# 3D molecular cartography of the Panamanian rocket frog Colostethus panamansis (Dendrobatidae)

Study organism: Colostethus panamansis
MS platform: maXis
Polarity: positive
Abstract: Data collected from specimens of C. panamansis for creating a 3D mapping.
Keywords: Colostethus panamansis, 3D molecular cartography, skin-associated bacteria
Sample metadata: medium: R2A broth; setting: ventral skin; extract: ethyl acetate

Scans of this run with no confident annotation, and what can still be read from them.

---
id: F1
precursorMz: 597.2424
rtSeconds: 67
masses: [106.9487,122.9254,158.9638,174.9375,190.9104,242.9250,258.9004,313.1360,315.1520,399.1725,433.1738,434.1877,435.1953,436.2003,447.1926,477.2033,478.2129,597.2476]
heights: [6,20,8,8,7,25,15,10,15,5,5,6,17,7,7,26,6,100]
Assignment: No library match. Formula: undetermined.

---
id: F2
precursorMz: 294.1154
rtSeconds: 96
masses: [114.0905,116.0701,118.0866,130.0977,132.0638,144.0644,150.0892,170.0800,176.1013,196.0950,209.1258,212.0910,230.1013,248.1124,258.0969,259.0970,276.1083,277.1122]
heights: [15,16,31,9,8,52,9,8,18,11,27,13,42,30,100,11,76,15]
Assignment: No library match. Tentative formulas, best first: C15H20NO3S+ (score 0.43, explains 85%). Losses from the precursor: CH2O2 + H2O to 230.1013. Low-mass fragments fit 132.0638 C5H10NO3+, 118.0866 C5H12NO2+, 116.0701 C5H10NO2+.

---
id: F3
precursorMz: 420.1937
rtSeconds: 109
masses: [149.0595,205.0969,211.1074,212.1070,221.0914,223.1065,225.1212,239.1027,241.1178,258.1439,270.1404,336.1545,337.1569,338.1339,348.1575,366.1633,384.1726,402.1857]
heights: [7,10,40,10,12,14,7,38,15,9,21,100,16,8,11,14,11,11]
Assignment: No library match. Tentative formulas, best first: C21H30N3O4S+ (score 0.18, explains 96%). Losses from the precursor: H2O to 402.1857, 2 H2O to 384.1726, 3 H2O to 366.1633.

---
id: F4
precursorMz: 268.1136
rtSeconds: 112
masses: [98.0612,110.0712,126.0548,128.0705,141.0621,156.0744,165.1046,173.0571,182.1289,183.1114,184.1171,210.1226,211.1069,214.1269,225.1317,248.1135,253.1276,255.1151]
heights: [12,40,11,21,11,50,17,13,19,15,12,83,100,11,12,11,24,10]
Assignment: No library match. Formula: undetermined.

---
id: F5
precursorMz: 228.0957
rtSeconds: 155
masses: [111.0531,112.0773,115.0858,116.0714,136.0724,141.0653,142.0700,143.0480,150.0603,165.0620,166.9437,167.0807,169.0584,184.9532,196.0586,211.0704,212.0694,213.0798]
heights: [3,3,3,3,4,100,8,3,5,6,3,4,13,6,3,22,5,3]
assignment: [null,null,null,null,null,"C6H9N2O2+ (loss of C3H5NO2)",null,null,null,null,null,null,null,null,null,"C9H11N2O4+ (loss of NH3)",null,null]
Assignment: Ion formula probably C9H14N3O4+. A better scan would help confirm this.

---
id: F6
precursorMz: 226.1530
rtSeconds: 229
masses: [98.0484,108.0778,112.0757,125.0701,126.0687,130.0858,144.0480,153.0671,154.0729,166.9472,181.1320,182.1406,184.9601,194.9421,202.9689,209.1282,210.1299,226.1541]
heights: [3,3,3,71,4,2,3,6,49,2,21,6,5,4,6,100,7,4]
assignment: [null,null,null,"C6H9N2O+",null,null,null,"C7H9N2O2+ (loss of C4H11N)",null,null,"C10H17N2O+ (loss of CH3NO)",null,null,null,null,"C11H17N2O2+ (loss of NH3)",null,"precursor"]
Assignment: C11H20N3O2+; most likely C11H19N3O2 as [M+H]+. No structure assigned. Class: Carboxylic acids and derivatives.
Candidates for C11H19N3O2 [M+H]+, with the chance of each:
- NCCCCC1NC(=O)C2CCCN2C1=O, p=0.39
- none of these, p=0.61

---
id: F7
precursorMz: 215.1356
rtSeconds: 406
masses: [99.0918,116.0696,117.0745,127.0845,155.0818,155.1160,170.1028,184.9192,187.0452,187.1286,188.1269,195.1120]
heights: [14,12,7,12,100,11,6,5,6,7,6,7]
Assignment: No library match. Formula: undetermined. Losses from the precursor: C2H4O2 to 155.1160. Low-mass fragments fit 116.0696 C5H10NO2+.

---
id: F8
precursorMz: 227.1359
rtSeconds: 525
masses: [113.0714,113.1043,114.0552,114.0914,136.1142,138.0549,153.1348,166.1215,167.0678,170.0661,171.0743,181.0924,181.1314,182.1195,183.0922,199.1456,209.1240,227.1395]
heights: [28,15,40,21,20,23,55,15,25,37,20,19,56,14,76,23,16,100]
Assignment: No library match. Formula: undetermined. Losses from the precursor: CH2O2 to 181.1314, C2H6O to 181.0924, C4H8 to 171.0743, C2H2O3 to 153.1348.

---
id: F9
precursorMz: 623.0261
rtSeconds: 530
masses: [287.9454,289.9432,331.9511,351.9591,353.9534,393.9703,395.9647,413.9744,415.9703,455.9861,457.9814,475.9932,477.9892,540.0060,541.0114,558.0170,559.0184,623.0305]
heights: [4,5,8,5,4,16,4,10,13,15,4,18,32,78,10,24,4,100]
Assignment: Reads as inorganic or metal-containing ion.

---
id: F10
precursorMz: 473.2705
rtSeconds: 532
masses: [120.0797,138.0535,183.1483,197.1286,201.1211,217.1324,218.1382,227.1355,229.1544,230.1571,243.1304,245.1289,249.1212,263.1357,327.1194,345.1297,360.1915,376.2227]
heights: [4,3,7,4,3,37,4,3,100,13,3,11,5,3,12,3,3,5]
assignment: ["C8H10N+",null,"C10H19N2O+",null,null,"C13H17N2O+",null,null,"C11H21N2O3+",null,null,"C14H17N2O2+",null,null,"C19H19O5+",null,null,"C20H30N3O4+ (loss of C5H7NO)"]
Assignment: Ion formula probably C25H37N4O5+. A better scan would help confirm this.
Candidates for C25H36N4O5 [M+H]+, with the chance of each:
- CCC(C)C(NC(=O)C1CCCN1C(=O)C(Cc1ccccc1)NC(=O)C1CCCN1)C(=O)O (in silico), p=0.12
- none of these, p=0.88

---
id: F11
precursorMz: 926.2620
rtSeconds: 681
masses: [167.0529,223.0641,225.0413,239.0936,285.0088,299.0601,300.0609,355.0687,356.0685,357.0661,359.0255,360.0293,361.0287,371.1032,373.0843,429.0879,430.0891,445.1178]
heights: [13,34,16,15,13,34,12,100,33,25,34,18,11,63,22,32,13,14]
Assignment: Reads as siloxane background ion.

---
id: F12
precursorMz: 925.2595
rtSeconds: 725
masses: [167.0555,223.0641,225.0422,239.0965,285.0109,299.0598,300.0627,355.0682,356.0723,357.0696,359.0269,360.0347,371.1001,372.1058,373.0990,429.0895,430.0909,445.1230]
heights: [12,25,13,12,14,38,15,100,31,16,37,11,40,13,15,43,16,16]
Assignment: Reads as siloxane background ion.

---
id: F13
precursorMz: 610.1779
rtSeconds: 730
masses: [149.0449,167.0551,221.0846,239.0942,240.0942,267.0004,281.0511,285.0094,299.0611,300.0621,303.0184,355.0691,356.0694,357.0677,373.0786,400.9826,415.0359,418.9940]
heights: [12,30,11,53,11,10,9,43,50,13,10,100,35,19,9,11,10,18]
assignment: ["C5H9O5+","C5H11O6+",null,null,null,"C7H7O11+","C9H13O10+","C7H9O12+","C9H15O11+",null,"C7H11O13+",null,"C7H18NO15+","C11H17O13+","C15H17O11+",null,null,null]
Assignment: Ion formula probably C27H32NO15+.

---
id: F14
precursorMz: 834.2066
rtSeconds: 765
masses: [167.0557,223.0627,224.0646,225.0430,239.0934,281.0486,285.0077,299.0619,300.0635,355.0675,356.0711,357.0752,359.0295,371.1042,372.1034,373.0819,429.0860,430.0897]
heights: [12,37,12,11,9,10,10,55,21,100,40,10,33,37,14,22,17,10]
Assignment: Reads as siloxane background ion.

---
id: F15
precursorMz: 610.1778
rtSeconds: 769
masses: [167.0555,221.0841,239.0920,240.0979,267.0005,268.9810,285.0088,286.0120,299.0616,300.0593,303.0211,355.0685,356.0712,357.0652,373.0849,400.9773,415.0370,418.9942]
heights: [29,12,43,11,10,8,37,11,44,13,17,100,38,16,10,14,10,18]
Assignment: Reads as siloxane background ion.

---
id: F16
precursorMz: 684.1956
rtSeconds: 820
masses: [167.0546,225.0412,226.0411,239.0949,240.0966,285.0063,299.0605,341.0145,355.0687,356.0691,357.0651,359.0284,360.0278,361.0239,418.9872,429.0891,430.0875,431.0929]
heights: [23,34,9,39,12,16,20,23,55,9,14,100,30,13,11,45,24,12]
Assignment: Reads as siloxane background ion. A better scan would help confirm this.

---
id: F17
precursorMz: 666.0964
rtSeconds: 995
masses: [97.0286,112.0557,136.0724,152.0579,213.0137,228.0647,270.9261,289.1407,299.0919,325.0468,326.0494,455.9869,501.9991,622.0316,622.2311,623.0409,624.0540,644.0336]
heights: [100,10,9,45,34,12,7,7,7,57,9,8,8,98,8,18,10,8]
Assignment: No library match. Tentative formulas, best first: C19H30N3O19P2+ (score 0.23, explains 93%). Losses from the precursor: C3H6 to 624.0540.

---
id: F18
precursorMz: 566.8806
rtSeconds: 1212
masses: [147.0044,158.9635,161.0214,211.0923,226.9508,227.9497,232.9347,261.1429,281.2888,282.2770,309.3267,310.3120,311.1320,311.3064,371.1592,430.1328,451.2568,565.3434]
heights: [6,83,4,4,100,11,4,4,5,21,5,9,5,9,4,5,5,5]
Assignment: Reads as inorganic or metal-containing ion. A better scan would help confirm this.

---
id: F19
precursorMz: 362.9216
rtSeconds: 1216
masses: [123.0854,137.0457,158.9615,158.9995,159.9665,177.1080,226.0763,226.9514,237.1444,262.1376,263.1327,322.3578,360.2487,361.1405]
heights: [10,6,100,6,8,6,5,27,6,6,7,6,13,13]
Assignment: Probably not a sample metabolite as such: salt cluster ion, C5HO6F6Na4+.
